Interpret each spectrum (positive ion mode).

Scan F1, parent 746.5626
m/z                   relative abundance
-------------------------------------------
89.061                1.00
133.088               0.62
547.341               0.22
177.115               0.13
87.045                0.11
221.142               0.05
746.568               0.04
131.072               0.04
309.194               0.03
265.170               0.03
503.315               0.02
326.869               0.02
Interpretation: Ion formula probably C37H80NO13+. Eluted at 599 s.

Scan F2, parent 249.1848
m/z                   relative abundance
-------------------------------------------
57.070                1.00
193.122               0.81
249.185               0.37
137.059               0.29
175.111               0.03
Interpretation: [M+H]+ of C16H24O2, probably 3',5'-Bis(tert-butyl)-4'-hydroxyacetophenone, CC(=O)c1cc(C(C)(C)C)c(O)c(C(C)(C)C)c1. Estimated probability 0.76. Eluted at 599 s.
Peak formulas, by exact mass: 249.185 = C16H25O2+ (precursor); 193.122 = C12H17O2+ (C4H8 lost); 137.059 = C8H9O2+ (C8H16 lost); 57.070 = C4H9+ (C12H16O2 lost)
Ranked candidates for C16H24O2 [M+H]+: 3',5'-Bis(tert-butyl)-4'-hydroxyacetophenone, CC(=O)c1cc(C(C)(C)C)c(O)c(C(C)(C)C)c1 0.76; 1-(3,5-ditert-butyl-2-hydroxyphenyl)ethanone, CC(=O)c1cc(C(C)(C)C)cc(C(C)(C)C)c1O 0.03; 7-tert-butyl-2,2,8-trimethyl-3,4-dihydrochromen-6-ol, Cc1c2c(cc(O)c1C(C)(C)C)CCC(C)(C)O2 0.03; other 0.18

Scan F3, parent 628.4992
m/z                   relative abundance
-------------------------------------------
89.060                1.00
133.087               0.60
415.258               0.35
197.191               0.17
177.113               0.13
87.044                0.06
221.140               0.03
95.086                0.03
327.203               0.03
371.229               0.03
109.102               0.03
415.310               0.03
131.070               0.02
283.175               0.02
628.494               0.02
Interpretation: Tentatively CCCCCCCCCCCCCCOCCOCCOCCOCCOCCOCCOCCOCCOCCO or a related isomer (C32H66O10, [M+NH4]+). Estimated probability 0.64. Eluted at 600 s.
Peak formulas, by exact mass: 628.494 = C32H70NO10+ (precursor); 133.087 = C6H13O3+; 89.060 = C4H9O2+; 87.044 = C4H7O2+
Ranked candidates for C32H66O10 [M+NH4]+: CCCCCCCCCCCCCCOCCOCCOCCOCCOCCOCCOCCOCCOCCO 0.64; other 0.36

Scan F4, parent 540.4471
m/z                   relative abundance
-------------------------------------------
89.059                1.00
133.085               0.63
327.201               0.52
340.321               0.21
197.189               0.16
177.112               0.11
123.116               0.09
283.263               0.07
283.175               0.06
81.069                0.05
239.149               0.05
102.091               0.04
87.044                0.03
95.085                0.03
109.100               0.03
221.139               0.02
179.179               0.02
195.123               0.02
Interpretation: Tentatively CCCCCCCCCCCCCCOCCOCCOCCOCCOCCOCCOCCO or a related isomer (C28H58O8, [M+NH4]+). Likely class: Organooxygen compounds. Estimated probability 0.52. Eluted at 600 s.
Peak formulas, by exact mass: 327.201 = C14H31O8+; 283.263 = C18H35O2+; 283.175 = C12H27O7+; 239.149 = C10H23O6+; 197.189 = C13H25O+; 123.116 = C9H15+; 81.069 = C6H9+
Ranked candidates for C28H58O8 [M+NH4]+: CCCCCCCCCCCCCCOCCOCCOCCOCCOCCOCCOCCO 0.52; other 0.48

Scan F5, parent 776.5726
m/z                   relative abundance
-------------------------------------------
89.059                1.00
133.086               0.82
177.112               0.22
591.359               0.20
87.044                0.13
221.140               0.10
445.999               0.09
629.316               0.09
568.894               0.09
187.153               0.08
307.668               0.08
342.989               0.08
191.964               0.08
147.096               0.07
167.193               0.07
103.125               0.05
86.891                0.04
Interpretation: Ion formula probably C38H82NO14+. Estimated probability 0.50. Eluted at 600 s.
Peak formulas, by exact mass: 591.359 = C26H55O14+ (C12H27N lost); 177.112 = C8H17O4+; 133.086 = C6H13O3+; 89.059 = C4H9O2+; 87.044 = C4H7O2+
Ranked candidates for C38H78O14 [M+NH4]+: CCCCCCCCCCCCOCCOCCOCCOCCOCCOCCOCCOCCOCCOCCOCCOCCOCCO 0.42; other 0.58

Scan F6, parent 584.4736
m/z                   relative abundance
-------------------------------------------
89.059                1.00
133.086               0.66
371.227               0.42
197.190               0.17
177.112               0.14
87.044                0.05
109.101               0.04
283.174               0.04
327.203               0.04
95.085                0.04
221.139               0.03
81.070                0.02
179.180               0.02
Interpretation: Tentatively CCCCCCCCCCCCCCOCCOCCOCCOCCOCCOCCOCCOCCO or a related isomer (C30H62O9, [M+NH4]+). Likely class: Organooxygen compounds. Estimated probability 0.58. Eluted at 601 s.
Peak formulas, by exact mass: 371.227 = C16H35O9+; 283.174 = C12H27O7+; 197.190 = C13H25O+; 177.112 = C8H17O4+; 133.086 = C6H13O3+; 109.101 = C8H13+; 89.059 = C4H9O2+; 87.044 = C4H7O2+
Ranked candidates for C30H62O9 [M+NH4]+: CCCCCCCCCCCCCCOCCOCCOCCOCCOCCOCCOCCOCCO 0.58; other 0.42

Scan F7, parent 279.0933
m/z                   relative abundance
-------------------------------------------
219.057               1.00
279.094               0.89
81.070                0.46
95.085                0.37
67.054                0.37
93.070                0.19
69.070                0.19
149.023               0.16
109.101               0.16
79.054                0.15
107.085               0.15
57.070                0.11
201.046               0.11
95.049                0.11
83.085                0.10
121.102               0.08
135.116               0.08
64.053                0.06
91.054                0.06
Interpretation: Composition C18H16OP+; not identified further. Eluted at 602 s.

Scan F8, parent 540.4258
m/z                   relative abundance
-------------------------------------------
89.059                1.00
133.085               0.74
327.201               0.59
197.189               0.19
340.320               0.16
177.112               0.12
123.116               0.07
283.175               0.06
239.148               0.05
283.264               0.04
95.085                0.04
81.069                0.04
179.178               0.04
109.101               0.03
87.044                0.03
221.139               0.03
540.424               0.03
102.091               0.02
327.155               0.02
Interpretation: Ion formula probably C31H58NO6+. Estimated probability 0.86. Eluted at 603 s.
Peak formulas, by exact mass: 540.424 = C31H58NO6+ (precursor); 340.320 = C21H42NO2+; 239.148 = C10H23O6+; 197.189 = C13H25O+; 123.116 = C9H15+; 95.085 = C7H11+

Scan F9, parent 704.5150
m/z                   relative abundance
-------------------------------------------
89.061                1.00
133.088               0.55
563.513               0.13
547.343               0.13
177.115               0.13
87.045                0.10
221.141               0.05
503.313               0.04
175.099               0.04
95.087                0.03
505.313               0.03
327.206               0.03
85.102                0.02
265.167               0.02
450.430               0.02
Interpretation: Ion formula probably C34H74NO13+. Eluted at 604 s.

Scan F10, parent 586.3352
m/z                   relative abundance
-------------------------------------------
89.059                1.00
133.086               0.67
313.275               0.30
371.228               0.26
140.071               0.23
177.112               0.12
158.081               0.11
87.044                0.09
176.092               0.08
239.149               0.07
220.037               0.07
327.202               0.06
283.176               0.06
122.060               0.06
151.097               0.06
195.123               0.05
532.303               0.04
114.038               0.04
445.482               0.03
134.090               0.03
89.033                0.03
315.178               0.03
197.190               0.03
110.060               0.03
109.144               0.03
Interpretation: Ion formula probably C26H53NO11P+. Another ion of the same compound would help confirm this. Estimated probability 0.69. Eluted at 605 s.
Peak formulas, by exact mass: 532.303 = C26H47NO8P+ (3 H2O lost); 371.228 = C19H33NO6+•; 327.202 = C14H31O8+; 239.149 = C10H23O6+; 220.037 = C7H11NO5P+; 195.123 = C8H19O5+; 177.112 = C8H17O4+; 176.092 = C7H14NO4+; 158.081 = C7H12NO3+; 151.097 = C6H15O4+; 140.071 = C7H10NO2+; 133.086 = C6H13O3+; 122.060 = C7H8NO+; 89.059 = C4H9O2+; 87.044 = C4H7O2+

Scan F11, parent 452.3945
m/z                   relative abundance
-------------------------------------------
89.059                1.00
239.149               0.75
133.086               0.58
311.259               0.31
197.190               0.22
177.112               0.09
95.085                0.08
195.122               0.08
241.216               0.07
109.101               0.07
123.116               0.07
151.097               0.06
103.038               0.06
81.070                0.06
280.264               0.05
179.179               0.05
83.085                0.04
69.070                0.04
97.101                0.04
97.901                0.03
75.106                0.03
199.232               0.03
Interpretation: Likely CCCCCCCCCCCCCCOCCOCCOCCOCCOCCO or a close isomer (C24H50O6, [M+NH4]+). Likely class: Organooxygen compounds. Estimated probability 0.72. Eluted at 606 s.
Peak formulas, by exact mass: 241.216 = C15H29O2+; 239.149 = C10H23O6+; 197.190 = C13H25O+; 195.122 = C8H19O5+; 179.179 = C13H23+; 151.097 = C6H15O4+; 123.116 = C9H15+; 109.101 = C8H13+; 103.038 = C4H7O3+; 95.085 = C7H11+; 81.070 = C6H9+
Ranked candidates for C24H50O6 [M+NH4]+: CCCCCCCCCCCCCCOCCOCCOCCOCCOCCO 0.72; other 0.28

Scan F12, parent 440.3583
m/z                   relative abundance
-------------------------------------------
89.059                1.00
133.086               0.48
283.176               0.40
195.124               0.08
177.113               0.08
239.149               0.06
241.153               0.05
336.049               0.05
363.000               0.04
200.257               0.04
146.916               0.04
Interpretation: Likely formula C22H46O7 ([M+NH4]+, ion C22H50NO7+). Likely class: Organooxygen compounds. A better scan would help confirm this. Estimated probability 0.91. Eluted at 608 s.
Peak formulas, by exact mass: 239.149 = C10H23O6+; 133.086 = C6H13O3+; 89.059 = C4H9O2+
Ranked candidates for C22H46O7 [M+NH4]+: CCCCCCCCC(C)OCCOCCOCCOCCOCCOCCO (in silico) 0.08; CCCCCCCCCCOCCOCCOCCOCCOCCOCCO 0.07; CCCCCCC(CCC)OCCOCCOCCOCCOCCOCCO 0.04; CCCCCC(CCCC)OCCOCCOCCOCCOCCOCCO 0.03; other 0.78

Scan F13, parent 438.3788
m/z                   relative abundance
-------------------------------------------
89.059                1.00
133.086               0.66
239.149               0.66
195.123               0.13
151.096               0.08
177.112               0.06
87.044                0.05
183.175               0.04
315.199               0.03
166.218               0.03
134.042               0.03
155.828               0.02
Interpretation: Likely formula C23H48O6 ([M+NH4]+, ion C23H52NO6+). Estimated probability 0.89. Eluted at 608 s.
Peak formulas, by exact mass: 239.149 = C10H23O6+ (C13H29N lost); 195.123 = C8H19O5+; 183.175 = C12H23O+; 151.096 = C6H15O4+; 87.044 = C4H7O2+
Ranked candidates for C23H48O6 [M+NH4]+: 2-[2-[2-[2-(2-tridecoxyethoxy)ethoxy]ethoxy]ethoxy]ethanol, CCCCCCCCCCCCCOCCOCCOCCOCCOCCO 0.13; CCCCCCCCCCCC(C)OCCOCCOCCOCCOCCO (in silico) 0.08; CCCCCCCC(CCCCC)OCCOCCOCCOCCOCCO 0.03; other 0.76

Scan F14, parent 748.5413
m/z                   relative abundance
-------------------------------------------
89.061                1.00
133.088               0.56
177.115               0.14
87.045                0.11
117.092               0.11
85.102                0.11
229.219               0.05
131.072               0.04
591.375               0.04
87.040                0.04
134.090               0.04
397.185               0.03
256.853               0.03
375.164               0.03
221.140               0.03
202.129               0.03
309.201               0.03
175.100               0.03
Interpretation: Ion formula probably C36H78NO14+. Eluted at 610 s.

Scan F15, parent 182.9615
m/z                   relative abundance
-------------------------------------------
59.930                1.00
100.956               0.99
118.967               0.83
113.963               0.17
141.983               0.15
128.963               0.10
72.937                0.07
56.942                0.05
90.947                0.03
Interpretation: Likely inorganic or metal-containing ion. Estimated probability 0.80. Eluted at 610 s.

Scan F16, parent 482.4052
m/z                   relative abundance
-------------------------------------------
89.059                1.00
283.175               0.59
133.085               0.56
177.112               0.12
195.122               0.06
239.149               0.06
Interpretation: Likely formula C25H52O7 ([M+NH4]+, ion C25H56NO7+). Estimated probability 0.89. Eluted at 612 s.
Peak formulas, by exact mass: 283.175 = C12H27O7+ (C13H29N lost); 239.149 = C10H23O6+; 195.122 = C8H19O5+
Ranked candidates for C25H52O7 [M+NH4]+: CCCCCCCCCCCCCOCCOCCOCCOCCOCCOCCO 0.27; CCCCCCCCCCCC(C)OCCOCCOCCOCCOCCOCCO (in silico) 0.08; other 0.65

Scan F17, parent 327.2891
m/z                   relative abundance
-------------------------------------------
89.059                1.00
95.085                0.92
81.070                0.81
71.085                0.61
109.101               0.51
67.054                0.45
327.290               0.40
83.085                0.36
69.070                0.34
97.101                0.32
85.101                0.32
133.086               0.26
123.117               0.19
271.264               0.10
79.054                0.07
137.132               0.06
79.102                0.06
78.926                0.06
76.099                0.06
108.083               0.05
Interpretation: A weak lead: MG 17:0, C20H40O4, [M+H-H2O]+. Estimated probability 0.59. Eluted at 621 s.
Peak formulas, by exact mass: 327.290 = C20H39O3+ (precursor); 137.132 = C10H17+ (C10H22O3 lost); 123.117 = C9H15+; 109.101 = C8H13+; 97.101 = C7H13+; 95.085 = C7H11+; 85.101 = C6H13+; 83.085 = C6H11+; 81.070 = C6H9+; 79.054 = C6H7+; 71.085 = C5H11+; 69.070 = C5H9+; 67.054 = C5H7+

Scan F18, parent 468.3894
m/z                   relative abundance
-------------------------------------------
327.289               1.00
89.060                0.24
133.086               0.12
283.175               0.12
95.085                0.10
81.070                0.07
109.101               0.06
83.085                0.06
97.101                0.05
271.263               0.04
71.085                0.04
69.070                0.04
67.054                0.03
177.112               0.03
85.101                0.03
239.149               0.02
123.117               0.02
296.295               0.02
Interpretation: Ion formula probably C24H54NO7+. Much of the strong signal is not assigned to this ion. Eluted at 623 s.

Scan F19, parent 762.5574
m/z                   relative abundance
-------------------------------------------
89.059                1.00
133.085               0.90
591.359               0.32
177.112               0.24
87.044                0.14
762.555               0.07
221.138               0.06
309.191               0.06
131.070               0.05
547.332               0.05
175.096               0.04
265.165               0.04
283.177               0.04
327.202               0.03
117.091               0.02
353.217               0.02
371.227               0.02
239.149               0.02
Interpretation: Ion formula probably C37H80NO14+. Estimated probability 0.62. Eluted at 623 s.
Peak formulas, by exact mass: 762.555 = C37H80NO14+ (precursor); 591.359 = C26H55O14+ (C11H25N lost); 547.332 = C24H51O13+; 309.191 = C14H29O7+; 265.165 = C12H25O6+; 221.138 = C10H21O5+; 177.112 = C8H17O4+; 175.096 = C8H15O4+; 133.085 = C6H13O3+; 131.070 = C6H11O3+; 89.059 = C4H9O2+; 87.044 = C4H7O2+
Ranked candidates for C37H76O14 [M+NH4]+: CCCCCCCCCCCOCCOCCOCCOCCOCCOCCOCCOCCOCCOCCOCCOCCOCCO 0.49; other 0.51

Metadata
Source: Amycolatopsis japonicum
Acquired on: Orbitrap ID-X
Preparation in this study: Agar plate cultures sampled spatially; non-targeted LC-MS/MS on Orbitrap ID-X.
Setting: agar plate
Project: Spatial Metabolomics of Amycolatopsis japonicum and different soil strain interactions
